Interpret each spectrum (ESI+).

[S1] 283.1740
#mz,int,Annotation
177.089,8,
163.113,8,
99.079,11,
95.087,8,
89.060,97,C4H9O2+
87.046,9,
83.088,7,
81.072,16,
45.034,100,C2H5O+
43.019,7,C2H3O+
Annotation: Tentatively Hexaethylene glycol, OCCOCCOCCOCCOCCOCCO (C12H26O7, [M+H]+). The call may need more than this one scan. (p = 0.60).
Possible structures for C12H26O7 [M+H]+ (probability): Hexaethylene glycol, OCCOCCOCCOCCOCCOCCO (0.60); other (0.40)

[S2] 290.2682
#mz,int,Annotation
290.267,100,C16H36NO3+ precursor
242.246,58,C15H32NO+ (loss of CH4O2)
216.981,3,
206.133,4,
171.110,9,
168.147,3,
143.102,6,
125.068,3,
122.081,17,C4H12NO3+
107.087,5,
100.113,17,
88.075,4,C4H10NO+
68.058,4,
57.071,14,
Annotation: Ion C16H36NO3+, likely [M+H]+ of C16H35NO3; structure open. (p = 0.80).

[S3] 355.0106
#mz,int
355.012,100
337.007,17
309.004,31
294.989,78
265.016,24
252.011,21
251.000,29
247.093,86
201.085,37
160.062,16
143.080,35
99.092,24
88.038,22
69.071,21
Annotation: Neutral losses: CH2O2 to 309.004, C2H4O2 to 294.989. Fragments with one fitting formula: 99.092 C5H11N2+, 88.038 C3H6NO2+.

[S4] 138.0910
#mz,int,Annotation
138.091,100,C8H12NO+ precursor
121.089,87,C8H11N+•
120.082,10,
97.076,7,
95.075,13,
79.053,7,C6H7+ (loss of C2H5NO)
69.071,4,
69.046,9,
67.055,4,C5H7+ (loss of C3H5NO)
54.033,9,C3H4N+ (loss of C5H8O)
42.033,5,C2H4N+ (loss of C6H8O)
Annotation: Ion C8H12NO+, likely [M+H]+ of C8H11NO; structure open. (p = 0.71).
Possible structures (probability): 2,4,6-Trimethylpyridine 1-oxide, Cc1cc(C)[n+]([O-])c(C)c1 as [M+H]+ (0.25); 1-hydroxy-2,4,5-trimethylpyridin-1-ium, Cc1cc(C)[n+](O)cc1C as [M]+ (0.13); 1-hydroxy-2,3,6-trimethylpyridin-1-ium, Cc1ccc(C)[n+](O)c1C as [M]+ (0.09); 1-hydroxy-2,3,4-trimethylpyridin-1-ium, Cc1cc[n+](O)c(C)c1C as [M]+ (0.07); 2,3,5-trimethyl-1-oxidopyridin-1-ium, Cc1cc(C)c(C)[n+]([O-])c1 as [M+H]+ (0.04); other (0.42)

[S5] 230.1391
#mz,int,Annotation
230.141,100,C12H16N5+ precursor
189.119,6,
148.083,11,
140.011,6,
124.086,20,C6H10N3+
123.973,3,
107.062,6,
104.049,6,C7H6N+
83.053,8,
82.064,4,C5H8N+
72.046,8,
71.048,10,
66.033,3,
42.033,14,C2H4N+
Annotation: The ion is C12H16N5+. Class: Diazines. This scan alone may not settle the call. (p = 0.92).

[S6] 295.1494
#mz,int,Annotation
259.128,68,C11H19N2O5+ (loss of 2 H2O)
237.090,21,
231.127,35,
223.106,21,C11H15N2O3+ (loss of H8O4)
211.097,27,
144.064,46,
127.040,38,
123.039,22,C2H7N2O4+
116.070,63,C5H10NO2+
115.087,30,C5H11N2O+
81.070,33,C6H9+
71.085,23,C5H11+
70.065,100,C4H8N+
44.050,31,C2H6N+
Annotation: Ion C11H23N2O7+, likely [M+H]+ of C11H22N2O7; structure open. Class: Carboxylic acids and derivatives. This scan alone may not settle the call. (p = 0.93).
Possible structures for C11H22N2O7 [M+H]+ (probability): NCCCC(NCC(=O)C(O)C(O)C(O)CO)C(=O)O (0.14); NC(CCCNCC(=O)C(O)C(O)C(O)CO)C(=O)O (in silico) (0.11); NC(CCCNCC1(O)OCC(O)C(O)C1O)C(=O)O (0.04); other (0.71)

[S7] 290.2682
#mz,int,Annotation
290.268,100,C16H36NO3+ precursor
272.260,14,C16H34NO2+ (loss of H2O)
242.247,44,C15H32NO+ (loss of CH4O2)
210.223,13,
206.139,14,
172.954,9,
145.048,10,
137.095,12,C9H13O+
133.083,10,
100.117,10,
88.076,41,C4H10NO+
74.060,14,C3H8NO+
69.070,21,C5H9+
56.050,19,C3H6N+
Annotation: Ion C16H36NO3+, likely [M+H]+ of C16H35NO3; structure open. (p = 0.82).
Possible structures (probability): 16-hydroxypalmitic acid, O=C(O)CCCCCCCCCCCCCCCO as [M+NH4]+ (0.19); 1-[bis(2-hydroxyethyl)amino]dodecan-2-ol, CCCCCCCCCCC(O)CN(CCO)CCO as [M+H]+ (0.07); other (0.74)

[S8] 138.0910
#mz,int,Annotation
138.092,80,C8H12NO+ precursor
121.088,100,C8H11N+•
110.098,11,
108.081,5,C7H10N+ (loss of CH2O)
97.074,13,
96.082,8,C6H10N+ (loss of C2H2O)
95.073,23,
92.048,9,
79.049,10,
43.017,5,C2H3O+ (loss of C6H9N)
Annotation: Ion C8H12NO+, likely [M+H]+ of C8H11NO; structure open. (p = 0.73).
Possible structures (probability): 2,4,6-Trimethylpyridine 1-oxide, Cc1cc(C)[n+]([O-])c(C)c1 as [M+H]+ (0.25); 1-hydroxy-2,4,5-trimethylpyridin-1-ium, Cc1cc(C)[n+](O)cc1C as [M]+ (0.13); 1-hydroxy-2,3,6-trimethylpyridin-1-ium, Cc1ccc(C)[n+](O)c1C as [M]+ (0.09); 1-hydroxy-2,3,4-trimethylpyridin-1-ium, Cc1cc[n+](O)c(C)c1C as [M]+ (0.07); 2,3,5-trimethyl-1-oxidopyridin-1-ium, Cc1cc(C)c(C)[n+]([O-])c1 as [M+H]+ (0.04); other (0.42)

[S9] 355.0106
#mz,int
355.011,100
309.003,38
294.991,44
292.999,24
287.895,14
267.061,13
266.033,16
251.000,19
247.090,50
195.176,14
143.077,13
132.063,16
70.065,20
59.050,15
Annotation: Neutral losses: C2H4O2 to 294.991. Fragments with one fitting formula: 70.065 C4H8N+, 59.050 C3H7O+. Possible markers: 70.065 (proline immonium).

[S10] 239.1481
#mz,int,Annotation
170.045,4,
163.110,6,
163.072,11,
137.131,7,
135.087,5,
89.059,42,C4H9O2+
58.074,5,
45.034,100,C2H5O+
Annotation: Tentatively pentaethylene glycol, OCCOCCOCCOCCOCCO (C10H22O6, [M+H]+). Class: Organooxygen compounds. This scan alone may not settle the call. (p = 0.61).
Possible structures for C10H22O6 [M+H]+ (probability): pentaethylene glycol, OCCOCCOCCOCCOCCO (0.61); other (0.39)

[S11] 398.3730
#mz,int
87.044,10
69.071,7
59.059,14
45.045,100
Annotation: Formula candidates: C23H48N3O2+, score 0.52. Top candidate: [M+H]+ of C23H47N3O2. If C23H48N3O2+: fragment formulas: 87.044 C4H7O2+, 59.059 C2H7N2+.

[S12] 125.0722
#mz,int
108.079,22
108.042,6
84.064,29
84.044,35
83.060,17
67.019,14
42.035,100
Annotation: Fragments with one fitting formula: 84.044 C4H6NO+, 83.060 C4H7N2+. Possible markers: 84.044 (glutamate or glutamine fragment).

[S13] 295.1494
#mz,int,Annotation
260.123,12,
259.128,44,C11H19N2O5+ (loss of 2 H2O)
211.107,20,C10H15N2O3+ (loss of CH8O4)
198.076,8,C9H12NO4+ (loss of C2H11NO3)
194.084,8,
179.067,14,C5H11N2O5+
146.079,8,
144.061,11,
123.040,11,C2H7N2O4+
116.070,100,C5H10NO2+
96.043,7,
70.065,29,C4H8N+
43.054,8,C3H7+
43.017,8,C2H3O+
Annotation: The ion is C11H23N2O7+. This scan alone may not settle the call. (p = 0.95).

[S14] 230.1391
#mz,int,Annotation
230.139,100,C12H16N5+ precursor
213.111,6,
189.107,4,
149.074,9,
148.082,3,
147.093,6,
124.087,20,C6H10N3+
107.060,19,C6H7N2+
82.946,5,
82.065,1,C5H8N+
62.060,15,
58.064,7,C3H8N+
57.069,3,C4H9+
42.034,11,C2H4N+
Annotation: Tentative composition C12H16N5+. The call may need more than this one scan. (p = 0.78).

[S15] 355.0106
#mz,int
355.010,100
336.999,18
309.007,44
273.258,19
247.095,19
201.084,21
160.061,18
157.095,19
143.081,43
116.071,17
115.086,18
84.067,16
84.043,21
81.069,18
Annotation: Neutral losses: H2O to 336.999, CH2O2 to 309.007. Fragments with one fitting formula: 143.081 C6H11N2O2+, 116.071 C5H10NO2+, 115.086 C5H11N2O+.

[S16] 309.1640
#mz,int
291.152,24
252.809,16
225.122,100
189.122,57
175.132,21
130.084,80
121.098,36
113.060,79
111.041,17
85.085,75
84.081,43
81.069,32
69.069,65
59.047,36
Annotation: Neutral losses: H2O to 291.152. Fragments with one fitting formula: 84.081 C5H10N+, 69.069 C5H9+. Possible markers: 84.081 (lysine or pipecolate immonium).

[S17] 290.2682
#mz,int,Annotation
290.266,100,C16H36NO3+ precursor
272.257,20,C16H34NO2+ (loss of H2O)
243.249,8,
242.247,60,C15H32NO+ (loss of CH4O2)
216.979,9,
172.949,11,
122.083,10,
88.075,14,C4H10NO+
74.061,24,C3H8NO+
71.083,9,
69.068,19,
68.050,45,C4H6N+
55.055,9,C4H7+
44.050,10,C2H6N+
Annotation: Ion C16H36NO3+, likely [M+H]+ of C16H35NO3; structure open. (p = 0.87).
Possible structures (probability): hydroxyhexadecanoate, CCCCCCCCCCCCCCC(O)C(=O)O as [M+NH4]+ (0.11); N,N-bis(2-hydroxyethyl)dodecan-1-amine oxide, CCCCCCCCCCCC[N+]([O-])(CCO)CCO as [M+H]+ (0.05); 16-hydroxypalmitic acid, O=C(O)CCCCCCCCCCCCCCCO as [M+NH4]+ (0.04); other (0.80)

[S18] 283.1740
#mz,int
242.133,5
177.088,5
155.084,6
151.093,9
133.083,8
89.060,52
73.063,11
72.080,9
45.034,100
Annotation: Fragments with one fitting formula: 89.060 C4H9O2+, 72.080 C4H10N+, 45.034 C2H5O+. Possible markers: 89.060 (polyethylene glycol unit). Formula candidates: C12H27O7+, score 0.37.

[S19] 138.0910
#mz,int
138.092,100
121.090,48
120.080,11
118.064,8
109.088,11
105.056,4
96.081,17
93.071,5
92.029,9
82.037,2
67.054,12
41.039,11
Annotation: The ion is C8H12NO+.

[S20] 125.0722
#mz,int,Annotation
125.072,15,
108.060,4,
97.062,5,
84.045,68,C4H6NO+ (loss of C2H3N)
77.038,9,
55.017,32,C3H3O+ (loss of C3H6N2)
53.039,33,C4H5+ (loss of C2H4N2O)
43.038,15,
43.015,6,
42.034,100,C2H4N+ (loss of C4H5NO)
41.038,18,C3H5+ (loss of C3H4N2O)
Annotation: Tentative composition C6H9N2O+. (p = 0.89).

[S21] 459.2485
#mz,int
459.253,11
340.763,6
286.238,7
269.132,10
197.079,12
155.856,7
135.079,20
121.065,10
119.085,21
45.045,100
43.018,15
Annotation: Fragments with one fitting formula: 121.065 C8H9O+, 119.085 C9H11+, 43.018 C2H3O+.

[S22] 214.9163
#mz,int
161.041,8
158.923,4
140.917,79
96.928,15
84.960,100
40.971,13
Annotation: Reads as inorganic or metal-containing ion. (p = 0.80).

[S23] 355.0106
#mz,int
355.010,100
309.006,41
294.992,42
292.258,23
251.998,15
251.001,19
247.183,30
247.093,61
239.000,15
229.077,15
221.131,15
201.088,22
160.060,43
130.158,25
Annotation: Neutral losses: CH2O2 to 309.006, C2H4O2 to 294.992.

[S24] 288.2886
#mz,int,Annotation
288.287,100,C17H38NO2+ precursor
274.108,7,
240.268,11,C16H34N+ (loss of CH4O2)
235.132,14,
227.197,13,
189.162,7,
175.141,8,
116.071,18,
106.086,14,C4H12NO2+
88.075,19,C4H10NO+
85.100,5,C6H13+
60.054,7,
57.069,17,C4H9+
43.054,23,C3H7+
Annotation: Ion C17H38NO2+, likely [M+H]+ of C17H37NO2; structure open. (p = 0.82).
Possible structures for C17H34O2 [M+NH4]+ (probability): Methyl hexadecanoate, CCCCCCCCCCCCCCCC(=O)OC (0.10); FA 17:0, CCCCCCCCCCCCCCCCC(=O)O (0.08); other (0.82)

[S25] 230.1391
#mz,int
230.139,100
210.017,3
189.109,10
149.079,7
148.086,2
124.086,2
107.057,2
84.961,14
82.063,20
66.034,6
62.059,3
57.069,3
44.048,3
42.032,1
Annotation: The ion is C12H16N5+. This scan alone may not settle the call.

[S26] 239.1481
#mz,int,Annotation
95.086,11,C7H11+
89.061,38,C4H9O2+ (*CCOCCO)
84.960,8,
45.034,100,C2H5O+
Annotation: Likely pentaethylene glycol, OCCOCCOCCOCCOCCO (C10H22O6, [M+H]+). Class: Organooxygen compounds. (p = 0.76).
Possible structures for C10H22O6 [M+H]+ (probability): pentaethylene glycol, OCCOCCOCCOCCOCCO (0.76); other (0.24)

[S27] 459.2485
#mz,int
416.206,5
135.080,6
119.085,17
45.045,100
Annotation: Fragments with one fitting formula: 119.085 C9H11+. Formula candidates: C25H35N2O6+, score 0.28.

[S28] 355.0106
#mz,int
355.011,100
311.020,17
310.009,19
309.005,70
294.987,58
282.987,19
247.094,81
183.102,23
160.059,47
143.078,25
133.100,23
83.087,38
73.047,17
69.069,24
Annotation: Neutral losses: CO2 to 311.020, CH2O2 to 309.005. Fragments with one fitting formula: 133.100 C10H13+, 69.069 C5H9+.

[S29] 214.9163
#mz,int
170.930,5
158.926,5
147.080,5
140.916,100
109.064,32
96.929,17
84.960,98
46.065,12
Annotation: Reads as inorganic or metal-containing ion. (p = 0.80).

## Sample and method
Organism: Homo sapiens
Mass spectrometer: 6545 Q-TOF LC/MS
Dataset: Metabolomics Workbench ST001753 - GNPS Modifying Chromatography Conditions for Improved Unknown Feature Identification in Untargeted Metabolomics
Tags: GNPS
Repository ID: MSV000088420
